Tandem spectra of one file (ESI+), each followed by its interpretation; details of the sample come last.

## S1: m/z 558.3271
70.065(293)[C4H8N+]  72.081(51)[C4H10N+]  86.096(36)  98.060(36)  126.055(53)[C6H8NO2+]  167.118(21)  171.150(65)[C9H19N2O+]  183.150(20)  195.113(28)  199.145(29)  244.130(60)[C10H18N3O4+]  263.139(698)[C14H19N2O3+]  264.143(108)  296.198(23)  360.192(1000)  361.195(194)  362.197(20)  558.328(86)[C29H44N5O6+ (precursor)]
Call: Likely CC(C)C(N)C(=O)NC(C(=O)N1CCCC1C(=O)N1CCCC1C(=O)NC(Cc1ccccc1)C(=O)O)C(C)C or a close isomer (C29H43N5O6, [M+H]+). Retention time: 4.7 min.
Structure candidates for C29H43N5O6 [M+H]+, most likely first: CC(C)C(N)C(=O)NC(C(=O)N1CCCC1C(=O)N1CCCC1C(=O)NC(Cc1ccccc1)C(=O)O)C(C)C, p=0.79 | none of these, p=0.21

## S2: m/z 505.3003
70.065(197)[C4H8N+]  86.096(67)[C5H12N+]  136.076(195)[C8H10NO+]  183.149(26)  229.154(1000)[C11H21N2O3+]  230.157(124)  249.159(41)[C14H21N2O2+]  277.155(33)  505.301(33)[C26H41N4O6+ (precursor)]
Call: Tentatively CCC(C)C(NC(=O)C1CCCN1C(=O)C(NC(=O)C(N)Cc1ccc(O)cc1)C(C)CC)C(=O)O or a related isomer (C26H40N4O6, [M+H]+). Retention time: 4.6 min.

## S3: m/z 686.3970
70.065(165)[C4H8N+]  86.096(182)[C5H12N+]  112.087(70)[C5H10N3+]  155.082(59)[C7H11N2O2+]  157.109(62)[C6H13N4O+]  169.108(105)[C7H13N4O+]  197.104(134)  213.087(66)  215.139(240)  229.155(261)  230.114(893)  231.117(116)  243.134(774)  244.137(144)  356.218(94)  413.230(109)  455.286(165)  456.290(51)  573.315(78)  669.374(63)[C33H49N8O7+]  684.392(411)  686.398(1000)
Call: Ion C33H52N9O7+, likely [M+H]+ of C33H51N9O7; structure open. Retention time: 4.6 min.
Structure candidates for C33H51N9O7 [M+H]+, most likely first: CCC(C)C(NC(=O)C1CCCN1C(=O)C(Cc1ccccc1)NC(=O)C1CCCN1C(=O)CNC(=O)C(N)CCCNC(=N)N)C(=O)O, p=0.47 | none of these, p=0.53

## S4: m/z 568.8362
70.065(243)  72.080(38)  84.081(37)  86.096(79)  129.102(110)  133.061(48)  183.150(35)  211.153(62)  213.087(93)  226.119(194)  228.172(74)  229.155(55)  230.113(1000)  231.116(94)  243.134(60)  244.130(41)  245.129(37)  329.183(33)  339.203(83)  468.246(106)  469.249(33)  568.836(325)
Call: Low-mass fragments fit 86.096 C5H12N+, 70.065 C4H8N+. No confident formula. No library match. Retention time: 4.7 min.

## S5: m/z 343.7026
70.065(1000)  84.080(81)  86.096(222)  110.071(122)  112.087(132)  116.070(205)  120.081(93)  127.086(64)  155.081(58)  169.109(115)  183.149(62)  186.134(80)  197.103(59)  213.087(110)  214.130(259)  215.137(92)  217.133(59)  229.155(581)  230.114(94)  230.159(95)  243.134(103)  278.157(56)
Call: Low-mass fragments fit 116.070 C5H10NO2+, 86.096 C5H12N+, 84.080 C5H10N+, 70.065 C4H8N+. No confident formula. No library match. Retention time: 4.6 min.

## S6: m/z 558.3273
70.065(238)[C4H8N+]  72.081(35)  86.097(36)  98.060(31)  126.055(40)  129.103(21)  147.076(27)  171.149(53)[C9H19N2O+]  195.113(21)  199.144(23)  226.154(24)  242.150(31)  244.130(102)[C10H18N3O4+]  245.130(24)  263.139(529)[C14H19N2O3+]  264.142(83)  360.192(1000)  361.195(199)  362.199(21)  558.328(91)[C29H44N5O6+ (precursor)]
Call: Likely CC(C)C(N)C(=O)NC(C(=O)N1CCCC1C(=O)N1CCCC1C(=O)NC(Cc1ccccc1)C(=O)O)C(C)C or a close isomer (C29H43N5O6, [M+H]+). Class: Polypeptides. Retention time: 4.7 min.
Structure candidates for C29H43N5O6 [M+H]+, most likely first: CC(C)C(N)C(=O)NC(C(=O)N1CCCC1C(=O)N1CCCC1C(=O)NC(Cc1ccccc1)C(=O)O)C(C)C, p=0.79 | none of these, p=0.21

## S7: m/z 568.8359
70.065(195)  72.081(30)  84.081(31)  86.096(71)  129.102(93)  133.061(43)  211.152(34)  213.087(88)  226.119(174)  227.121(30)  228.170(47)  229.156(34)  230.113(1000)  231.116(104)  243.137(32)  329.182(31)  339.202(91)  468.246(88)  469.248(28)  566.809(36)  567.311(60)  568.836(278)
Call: Low-mass fragments fit 86.096 C5H12N+, 70.065 C4H8N+. No confident formula. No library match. Retention time: 4.6 min.

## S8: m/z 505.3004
70.065(208)[C4H8N+]  86.096(79)[C5H12N+]  136.076(192)[C8H10NO+]  183.149(30)  229.154(1000)[C11H21N2O3+]  230.158(116)  249.160(50)[C14H21N2O2+]  277.155(34)  505.302(32)[C26H41N4O6+ (precursor)]
Call: Tentatively CCC(C)C(NC(=O)C1CCCN1C(=O)C(NC(=O)C(N)Cc1ccc(O)cc1)C(C)CC)C(=O)O or a related isomer (C26H40N4O6, [M+H]+). Retention time: 4.6 min.

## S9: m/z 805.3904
70.065(102)[C4H8N+]  101.071(51)[C4H9N2O+]  118.086(42)[C5H12NO2+]  126.055(59)[C6H8NO2+]  195.113(69)  198.124(42)[C9H16N3O2+]  226.118(274)[C10H16N3O3+]  244.129(60)[C10H18N3O4+]  245.129(39)  251.121(206)  279.116(131)  313.150(65)  315.165(61)  323.171(180)  333.177(48)  410.203(78)  428.214(106)  430.229(281)  431.233(49)  527.282(827)  528.285(213)  805.389(1000)[C37H57N8O10S+ (precursor)]
Call: Ion C37H57N8O10S+, likely [M+H]+ of C37H56N8O10S; structure open. Retention time: 4.7 min.
Structure candidates for C37H56N8O10S [M+H]+, most likely first: CSCCC(N)C(=O)NC(Cc1ccccc1)C(=O)N1CCCC1C(=O)N1CCCC1C(=O)NC(CCC(N)=O)C(=O)NC(CO)C(=O)NC(C(=O)O)C(C)C (in silico), p=0.19 | none of these, p=0.81

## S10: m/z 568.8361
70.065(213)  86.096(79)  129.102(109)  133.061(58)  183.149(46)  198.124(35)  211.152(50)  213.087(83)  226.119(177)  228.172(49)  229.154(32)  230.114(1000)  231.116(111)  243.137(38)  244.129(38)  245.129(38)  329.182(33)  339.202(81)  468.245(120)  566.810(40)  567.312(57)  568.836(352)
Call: Low-mass fragments fit 86.096 C5H12N+, 70.065 C4H8N+. No confident formula. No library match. Retention time: 4.6 min.

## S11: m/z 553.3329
70.065(229)[C4H8N+]  86.096(83)[C5H12N+]  98.060(31)  126.055(50)[C6H8NO2+]  141.103(22)  155.118(47)[C8H15N2O+]  183.113(32)  183.149(34)  184.109(22)  200.139(198)[C9H18N3O2+]  211.145(26)  212.103(55)[C9H14N3O3+]  228.135(42)[C10H18N3O3+]  229.155(668)[C11H21N2O3+]  230.158(82)  245.115(49)  309.146(27)  325.187(64)[C15H25N4O4+]  326.208(1000)[C16H28N3O4+]  327.211(196)  343.198(25)  553.334(295)[C26H45N6O7+ (precursor)]
Call: Tentatively CCC(C)C(NC(=O)C(N)CC(N)=O)C(=O)N1CCCC1C(=O)N1CCCC1C(=O)NC(CC(C)C)C(=O)O or a related isomer (C26H44N6O7, [M+H]+). Class: Polypeptides. Retention time: 4.7 min.
Structure candidates for C26H44N6O7 [M+H]+, most likely first: CCC(C)C(NC(=O)C(N)CC(N)=O)C(=O)N1CCCC1C(=O)N1CCCC1C(=O)NC(CC(C)C)C(=O)O, p=0.30 | CCC(C)C(NC(=O)C1CCCN1C(=O)C1CCCN1C(=O)C(NC(=O)C(N)CC(N)=O)C(C)CC)C(=O)O (in silico), p=0.10 | none of these, p=0.60

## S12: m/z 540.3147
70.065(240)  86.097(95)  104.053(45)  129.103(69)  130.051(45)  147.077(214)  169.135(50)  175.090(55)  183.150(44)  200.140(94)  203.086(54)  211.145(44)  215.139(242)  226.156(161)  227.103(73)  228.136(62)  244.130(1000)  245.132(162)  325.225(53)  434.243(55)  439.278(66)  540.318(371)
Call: Low-mass fragments fit 86.097 C5H12N+, 70.065 C4H8N+. No confident formula. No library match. Retention time: 4.7 min.

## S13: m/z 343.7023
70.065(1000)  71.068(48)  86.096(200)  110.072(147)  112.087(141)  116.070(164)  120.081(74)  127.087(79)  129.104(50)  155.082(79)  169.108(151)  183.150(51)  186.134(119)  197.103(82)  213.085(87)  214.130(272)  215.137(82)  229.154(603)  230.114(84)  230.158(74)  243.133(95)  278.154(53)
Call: Low-mass fragments fit 116.070 C5H10NO2+, 86.096 C5H12N+, 70.065 C4H8N+. No confident formula. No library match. Retention time: 4.6 min.

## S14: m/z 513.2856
70.065(201)[C4H8N+]  72.080(54)[C4H10N+]  84.080(32)  86.097(92)[C5H12N+]  110.071(77)[C5H8N3+]  116.071(41)[C5H10NO2+]  120.081(75)  129.102(82)[C6H13N2O+]  171.150(63)[C9H19N2O+]  183.149(45)  199.145(51)[C10H19N2O2+]  211.143(36)  215.140(35)  217.133(52)[C13H17N2O+]  226.120(48)[C10H16N3O3+]  229.155(75)[C11H21N2O3+]  244.127(37)  245.114(239)  246.119(39)  267.111(1000)  268.113(294)  414.219(64)
Call: Best ion formula, uncertain: C26H37N6O5+. The call may need more than this one scan. Retention time: 4.6 min.
Structure candidates for C26H36N6O5 [M+H]+, most likely first: Angiotensin I/II (5-8), CCC(C)C(N)C(=O)NC(Cc1cnc[nH]1)C(=O)N1CCCC1C(=O)NC(Cc1ccccc1)C(=O)O, p=0.34 | CC(C)CC(N)C(=O)NC(Cc1cnc[nH]1)C(=O)N1CCCC1C(=O)NC(Cc1ccccc1)C(=O)O (in silico), p=0.03 | none of these, p=0.63

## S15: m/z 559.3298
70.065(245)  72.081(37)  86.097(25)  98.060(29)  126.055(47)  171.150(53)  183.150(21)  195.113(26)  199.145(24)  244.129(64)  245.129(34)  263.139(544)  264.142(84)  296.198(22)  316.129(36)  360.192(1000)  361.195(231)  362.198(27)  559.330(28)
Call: Tentatively CC(C)C(N)C(=O)NC(C(=O)N1CCCC1C(=O)N1CCCC1C(=O)NC(Cc1ccccc1)C(=O)O)C(C)C or a related isomer (C29H43N5O6, [M+H]+). What was isolated is the M+1 isotope of that ion. Retention time: 4.6 min.

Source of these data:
Organism: Burkholderia
Mass spectrometer: impact
Sample: strain: Burkholderia cenocepacia J2315; time: 48 h; extract: solid-phase extraction; medium: LB
Dataset: Burkholderia trimethoprim LB
